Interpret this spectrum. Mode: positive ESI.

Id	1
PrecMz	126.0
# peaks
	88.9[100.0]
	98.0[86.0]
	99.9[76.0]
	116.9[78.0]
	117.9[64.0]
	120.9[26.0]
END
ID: Likely inorganic or metal-containing ion. Retention time: 2.6 min.

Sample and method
Listed for the study as a whole: Acropora yongei, Pocillopora damicornis, Bryopsis, Halimeda
MS platform: maXis
Method: maXis instrument
Study: coral-algae laboratory interaction experiments
Tags: coral, algae
Repository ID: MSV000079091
